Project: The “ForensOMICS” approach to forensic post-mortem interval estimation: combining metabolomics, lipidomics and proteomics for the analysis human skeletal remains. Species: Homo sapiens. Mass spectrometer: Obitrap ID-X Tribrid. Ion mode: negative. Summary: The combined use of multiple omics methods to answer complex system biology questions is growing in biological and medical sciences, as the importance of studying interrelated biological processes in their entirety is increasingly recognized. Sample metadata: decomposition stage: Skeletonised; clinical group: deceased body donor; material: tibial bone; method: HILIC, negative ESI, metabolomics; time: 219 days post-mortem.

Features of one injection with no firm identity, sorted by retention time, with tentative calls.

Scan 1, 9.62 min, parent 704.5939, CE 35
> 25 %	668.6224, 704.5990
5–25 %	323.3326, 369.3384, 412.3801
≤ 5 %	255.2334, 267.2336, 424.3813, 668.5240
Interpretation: Probably Cer 41:0;O4, C41H83NO5, as [M+Cl]-. Confidence 0.73.
Peaks:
704.5990: C41H83ClNO5- precursor
668.6224: C41H82NO5-
412.3801: C25H50NO3-
323.3326: C22H43O-

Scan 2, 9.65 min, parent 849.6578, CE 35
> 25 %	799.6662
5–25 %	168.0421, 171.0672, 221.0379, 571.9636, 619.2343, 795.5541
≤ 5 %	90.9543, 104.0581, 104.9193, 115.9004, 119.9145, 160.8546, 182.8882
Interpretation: A weak lead: SM 42:1;O2, C47H95N2O6P, [M+Cl]-. A better scan would help confirm this. Confidence 0.66.

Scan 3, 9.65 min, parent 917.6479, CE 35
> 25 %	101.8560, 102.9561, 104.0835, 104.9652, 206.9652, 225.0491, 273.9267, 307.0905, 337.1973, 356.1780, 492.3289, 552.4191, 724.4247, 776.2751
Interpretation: Ion formula probably C48H96ClN2NaO8P-. This ion alone may not settle the call. Confidence 0.59.

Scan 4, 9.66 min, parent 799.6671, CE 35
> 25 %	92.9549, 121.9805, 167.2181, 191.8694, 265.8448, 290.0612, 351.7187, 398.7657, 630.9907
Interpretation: Composition C46H92N2O6P-; not identified further. This ion alone may not settle the call. Much of the strong signal is not assigned to this ion. The spectrum may be mixed.

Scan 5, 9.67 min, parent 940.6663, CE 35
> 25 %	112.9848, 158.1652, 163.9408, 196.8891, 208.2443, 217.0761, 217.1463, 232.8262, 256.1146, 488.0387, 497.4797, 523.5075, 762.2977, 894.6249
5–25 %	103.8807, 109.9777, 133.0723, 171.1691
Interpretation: Composition C50H95NNaO13-; not identified further. This ion alone may not settle the call.

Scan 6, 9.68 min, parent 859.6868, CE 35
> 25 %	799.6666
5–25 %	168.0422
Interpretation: Probably SM 42:1;O2, C47H95N2O6P, as [M+HCOO]-. Confidence 0.74.
Peaks:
799.6666: C46H92N2O6P-
168.0422: C4H11NO4P-

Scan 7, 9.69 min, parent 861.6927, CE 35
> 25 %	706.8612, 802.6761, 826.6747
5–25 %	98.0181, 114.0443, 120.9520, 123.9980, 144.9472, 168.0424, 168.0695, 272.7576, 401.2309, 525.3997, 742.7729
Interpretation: Ion formula probably C48H96N2O8P-. The selected precursor is its M+2 isotope peak.

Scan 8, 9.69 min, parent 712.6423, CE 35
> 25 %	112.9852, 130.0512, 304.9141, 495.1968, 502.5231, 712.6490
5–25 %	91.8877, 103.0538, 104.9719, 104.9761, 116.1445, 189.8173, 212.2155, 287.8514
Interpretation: Ion formula probably C43H86NO6-. A better scan would help confirm this.
